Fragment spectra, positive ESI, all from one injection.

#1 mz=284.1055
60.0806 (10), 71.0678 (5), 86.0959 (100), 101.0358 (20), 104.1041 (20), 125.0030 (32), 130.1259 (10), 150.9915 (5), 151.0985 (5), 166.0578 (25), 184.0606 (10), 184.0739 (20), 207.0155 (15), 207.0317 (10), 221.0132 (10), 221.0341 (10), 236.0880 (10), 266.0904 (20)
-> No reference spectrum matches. Formula: undetermined. By mass alone: 86.0959 C5H12N+, 60.0806 C3H10N+. tR 6.2 min.

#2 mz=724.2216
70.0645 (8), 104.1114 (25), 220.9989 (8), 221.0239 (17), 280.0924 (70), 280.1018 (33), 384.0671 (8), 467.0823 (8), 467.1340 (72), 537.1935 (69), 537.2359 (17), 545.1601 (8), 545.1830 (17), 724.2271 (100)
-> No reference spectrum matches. Tentative formulas, best first: C36H38NO15+ (87% of fragment height). By mass alone: 70.0645 C4H8N+. tR 6.3 min.

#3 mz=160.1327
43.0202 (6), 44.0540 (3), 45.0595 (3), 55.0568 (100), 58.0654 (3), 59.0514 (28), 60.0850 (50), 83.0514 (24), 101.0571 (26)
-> Tentative composition C8H18NO2+. The call may need more than this one scan. Much of the strong signal is not assigned to this ion. tR 6.2 min.

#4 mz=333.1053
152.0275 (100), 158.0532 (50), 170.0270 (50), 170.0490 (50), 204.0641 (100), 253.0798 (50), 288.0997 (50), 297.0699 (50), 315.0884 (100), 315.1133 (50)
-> Composition C14H18N2NaO6+; not identified further. This ion alone may not settle the call. Much of the strong signal is not assigned to this ion. tR 6.3 min.

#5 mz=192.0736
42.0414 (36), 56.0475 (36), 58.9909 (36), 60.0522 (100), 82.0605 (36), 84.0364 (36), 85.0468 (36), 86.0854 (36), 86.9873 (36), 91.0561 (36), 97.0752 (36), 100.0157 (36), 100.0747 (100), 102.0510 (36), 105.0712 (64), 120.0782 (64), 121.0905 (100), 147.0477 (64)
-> Composition C7H11N3NaO2+; not identified further. This ion alone may not settle the call. Much of the strong signal is not assigned to this ion. tR 6.1 min.

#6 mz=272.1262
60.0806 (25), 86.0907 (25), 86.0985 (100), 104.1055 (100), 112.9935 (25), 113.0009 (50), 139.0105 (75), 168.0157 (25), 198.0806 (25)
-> Tentatively COCC(O)COP(=O)([O-])OCC[N+](C)(C)C (C9H22NO6P, [M+H]+). tR 6.2 min.

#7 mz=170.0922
56.0497 (21, C3H6N+), 68.0466 (9), 81.0440 (17, C4H5N2+ (piece *c1cn(C)cn1)), 83.0577 (63), 93.0433 (6, C5H5N2+ loss of C2H7NO2), 96.0672 (30), 97.0738 (21), 107.0625 (5), 109.0711 (17), 124.0855 (100, C6H10N3+ loss of CH2O2), 125.0736 (3)
-> Likely 1-Methyl-L-histidine, Cn1cnc(CC(N)C(=O)O)c1 (C7H11N3O2, [M+H]+). (p = 0.88). tR 6.1 min.
Chance of each structure for C7H11N3O2 [M+H]+: 0.88 1-Methyl-L-histidine, Cn1cnc(CC(N)C(=O)O)c1; 0.12 something else

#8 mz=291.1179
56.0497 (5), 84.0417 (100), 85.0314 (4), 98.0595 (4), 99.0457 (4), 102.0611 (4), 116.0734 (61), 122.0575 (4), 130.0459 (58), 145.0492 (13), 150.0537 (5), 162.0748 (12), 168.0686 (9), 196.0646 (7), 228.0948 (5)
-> Composition C11H19N2O7+; not identified further. A better scan would help confirm this. tR 6.2 min.

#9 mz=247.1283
55.0526 (6), 56.0497 (6, C3H6N+), 72.0806 (100, C4H10N+), 84.0467 (65), 86.0932 (6), 100.0762 (9, C5H10NO+), 102.0525 (6), 118.0833 (6), 124.0855 (9), 130.0394 (6), 138.0974 (6), 146.0798 (9, C6H12NO3+), 156.1001 (12), 156.1054 (9), 184.0929 (12)
-> Tentatively Val-Glu, CC(C)C(N)C(=O)NC(CCC(=O)O)C(=O)O or a related isomer (C10H18N2O5, [M+H]+). Likely class: Carboxylic acids and derivatives. (p = 0.63). tR 6.3 min.
Chance of each structure for C10H18N2O5 [M+H]+: 0.18 Val-Glu, CC(C)C(N)C(=O)NC(CCC(=O)O)C(=O)O; 0.08 gamma-glutamylvaline, CC(C)C(NC(=O)CCC(N)C(=O)O)C(=O)O; 0.74 something else

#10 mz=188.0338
58.0664 (19, C3H8N+), 70.0644 (10, C4H8N+), 72.0401 (19), 72.0795 (86, C4H10N+), 79.0164 (10), 84.0790 (48), 100.0748 (100, C5H10NO+ loss of HNaO2S), 112.1123 (19), 114.0849 (19), 171.1466 (29), 171.1558 (10)
-> Tentative composition C5H11NNaO3S+. The call may need more than this one scan. (p = 0.63). tR 6.1 min.
Chance of each structure for C5H11NO3S [M+Na]+: 0.46 Methionine sulfoxide, C[S+]([O-])CCC(N)C(=O)O; 0.54 something else

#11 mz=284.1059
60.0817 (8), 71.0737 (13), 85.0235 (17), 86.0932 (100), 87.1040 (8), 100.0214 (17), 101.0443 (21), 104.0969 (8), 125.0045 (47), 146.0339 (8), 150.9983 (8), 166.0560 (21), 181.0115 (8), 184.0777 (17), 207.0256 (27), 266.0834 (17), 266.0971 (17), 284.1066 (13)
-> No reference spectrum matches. Formula: undetermined. Neutral losses: H2O to 266.0971. By mass alone: 60.0817 C3H10N+. tR 6.3 min.

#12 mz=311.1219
84.0430 (23, C4H6NO+), 91.0549 (4), 119.0444 (14, C3H7N2O3+), 123.0485 (24), 130.0508 (7, C5H8NO3+ (piece *C(=O)CCC(N)C(=O)O)), 136.0739 (100), 147.0412 (18, C4H7N2O4+), 165.0582 (54), 182.0872 (7), 202.0839 (9), 248.0909 (7, C13H14NO4+ loss of CH5NO2), 248.1063 (4)
-> Likely Glutamyltyrosine, NC(CCC(=O)NC(Cc1ccc(O)cc1)C(=O)O)C(=O)O (C14H18N2O6, [M+H]+). (p = 0.87). tR 6.3 min.
Chance of each structure for C14H18N2O6 [M+H]+: 0.87 Glutamyltyrosine, NC(CCC(=O)NC(Cc1ccc(O)cc1)C(=O)O)C(=O)O; 0.13 something else

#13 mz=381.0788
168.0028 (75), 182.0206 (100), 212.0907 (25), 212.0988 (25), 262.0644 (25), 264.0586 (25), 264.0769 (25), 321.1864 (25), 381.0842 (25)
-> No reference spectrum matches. Tentative formulas, best first: C14H19N2NaO7P+ (90% of fragment height). tR 6.1 min.

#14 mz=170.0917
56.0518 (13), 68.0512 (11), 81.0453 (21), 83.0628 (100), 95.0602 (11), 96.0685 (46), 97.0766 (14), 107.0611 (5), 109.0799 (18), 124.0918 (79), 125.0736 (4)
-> Composition C7H12N3O2+; not identified further. A better scan would help confirm this. Much of the strong signal is not assigned to this ion. tR 6.3 min.

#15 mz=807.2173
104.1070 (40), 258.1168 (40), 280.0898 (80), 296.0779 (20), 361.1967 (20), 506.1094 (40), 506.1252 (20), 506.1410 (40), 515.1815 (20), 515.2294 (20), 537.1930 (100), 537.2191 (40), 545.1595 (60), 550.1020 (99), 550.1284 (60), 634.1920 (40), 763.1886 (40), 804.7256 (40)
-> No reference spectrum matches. Formula: undetermined. By mass alone: 104.1070 C5H14NO+. tR 6.3 min.

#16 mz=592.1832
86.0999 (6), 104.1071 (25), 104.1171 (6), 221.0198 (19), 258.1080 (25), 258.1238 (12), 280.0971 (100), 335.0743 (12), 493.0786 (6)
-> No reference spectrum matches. Formula: undetermined. By mass alone: 104.1171 C4H14N3+, 104.1071 C5H14NO+. tR 6.3 min.

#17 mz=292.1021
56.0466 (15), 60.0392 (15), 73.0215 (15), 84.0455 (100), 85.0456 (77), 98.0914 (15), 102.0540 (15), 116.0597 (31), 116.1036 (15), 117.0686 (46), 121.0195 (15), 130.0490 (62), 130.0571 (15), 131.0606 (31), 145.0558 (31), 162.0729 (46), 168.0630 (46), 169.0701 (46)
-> Tentative composition C11H18NO8+. tR 6.3 min.

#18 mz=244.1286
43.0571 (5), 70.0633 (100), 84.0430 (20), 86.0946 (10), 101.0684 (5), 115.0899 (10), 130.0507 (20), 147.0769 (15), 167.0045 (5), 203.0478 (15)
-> Composition C10H18N3O4+; not identified further. A better scan would help confirm this. tR 6.3 min.

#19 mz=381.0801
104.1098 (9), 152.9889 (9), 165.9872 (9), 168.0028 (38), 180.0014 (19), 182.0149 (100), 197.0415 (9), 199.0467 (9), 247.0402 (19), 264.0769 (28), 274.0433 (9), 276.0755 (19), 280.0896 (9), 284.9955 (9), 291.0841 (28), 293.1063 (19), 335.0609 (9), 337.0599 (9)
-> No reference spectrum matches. Tentative formulas, best first: C14H19N2NaO7P+ (88% of fragment height). tR 6.3 min.

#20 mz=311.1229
77.0367 (6), 84.0443 (79, C4H6NO+), 91.0496 (13, C2H7N2O2+), 95.0440 (6), 102.0541 (6, C4H8NO2+ (piece *CCC(N)C(=O)O)), 119.0521 (46), 122.0234 (6, C6H4NO2+), 123.0392 (58, C2H7N2O4+), 130.0508 (19, C5H8NO3+ (piece *C(=O)CCC(N)C(=O)O)), 136.0739 (99), 147.0429 (39, C9H7O2+), 147.0549 (6, C8H7N2O+), 165.0528 (100), 182.0834 (13), 202.0819 (26), 248.0886 (6)
-> Likely Glutamyltyrosine, NC(CCC(=O)NC(Cc1ccc(O)cc1)C(=O)O)C(=O)O (C14H18N2O6, [M+H]+). (p = 0.89). tR 6.3 min.
Chance of each structure for C14H18N2O6 [M+H]+: 0.89 Glutamyltyrosine, NC(CCC(=O)NC(Cc1ccc(O)cc1)C(=O)O)C(=O)O; 0.11 something else

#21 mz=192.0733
58.0653 (100, C3H8N+), 58.9898 (100), 100.0242 (100), 105.0683 (100)
-> Likely 1-Methyl-L-histidine, Cn1cnc(CC(N)C(=O)O)c1 (C7H11N3O2, [M+Na]+). Likely class: Carboxylic acids and derivatives. This ion alone may not settle the call. (p = 0.82). tR 6.2 min.

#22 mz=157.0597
54.0325 (6, C3H4N+), 55.0380 (6), 56.0486 (6, C3H6N+), 69.0471 (6), 81.0453 (17, C4H5N2+ (piece *Cc1c[nH]cn1)), 81.0504 (6), 82.0554 (73), 83.0590 (72, C4H7N2+ (piece *Cc1c[nH]cn1)), 84.0622 (6), 94.0464 (6), 96.0630 (6), 111.0539 (100, C5H7N2O+ loss of CH2O2)
-> Likely O=C(O)C(O)Cc1c[nH]cn1 (C6H8N2O3, [M+H]+). (p = 0.80). tR 6.1 min.
Chance of each structure for C6H8N2O3 [M+H]+: 0.80 O=C(O)C(O)Cc1c[nH]cn1; 0.20 something else

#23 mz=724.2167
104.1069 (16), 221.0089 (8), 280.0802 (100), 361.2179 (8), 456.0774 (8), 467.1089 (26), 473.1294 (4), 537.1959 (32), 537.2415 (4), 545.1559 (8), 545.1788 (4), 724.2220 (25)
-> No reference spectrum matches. Tentative formulas, best first: C34H39NNaO15+ (100% of fragment height). By mass alone: 104.1069 C5H14NO+. tR 6.3 min.

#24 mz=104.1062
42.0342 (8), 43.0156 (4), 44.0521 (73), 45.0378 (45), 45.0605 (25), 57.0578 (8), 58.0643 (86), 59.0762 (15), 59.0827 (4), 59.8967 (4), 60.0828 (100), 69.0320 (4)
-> Composition C5H14NO+; not identified further. Possibly formed in the source. Much of the strong signal is not assigned to this ion. tR 6.3 min.

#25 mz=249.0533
42.0360 (11), 56.0476 (7), 57.9904 (7), 58.9952 (23, C2H3S+), 76.0396 (7, C2H6NO2+), 85.0183 (11), 86.9887 (11, C3H3OS+), 86.9979 (7), 88.0232 (7), 88.0443 (15), 100.0214 (100, C4H6NS+), 116.0218 (57), 128.0186 (15), 144.0101 (22, C5H6NO2S+), 146.0272 (29, C5H8NO2S+), 157.0444 (15), 162.0282 (20), 203.0497 (43, C7H11N2O3S+ loss of CH2O2)
-> C8H13N2O5S+; most likely C8H12N2O5S as [M+H]+. No structure assigned. Likely class: Carboxylic acids and derivatives. A better scan would help confirm this. (p = 0.92). tR 6.2 min.
Chance of each structure for C8H12N2O5S [M+H]+: 0.16 CC1(C(=O)O)NC(C(=O)NCC(=O)O)CS1 (in silico); 0.03 O=C(O)CNC(=O)C1CSCC(C(=O)O)N1 (in silico); 0.81 something else

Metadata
Species: Homo sapiens
Mass spectrometer: ABI Sciex 6600 TripleTOF
Material: Cultured cells
Genotype: wild type
Strain: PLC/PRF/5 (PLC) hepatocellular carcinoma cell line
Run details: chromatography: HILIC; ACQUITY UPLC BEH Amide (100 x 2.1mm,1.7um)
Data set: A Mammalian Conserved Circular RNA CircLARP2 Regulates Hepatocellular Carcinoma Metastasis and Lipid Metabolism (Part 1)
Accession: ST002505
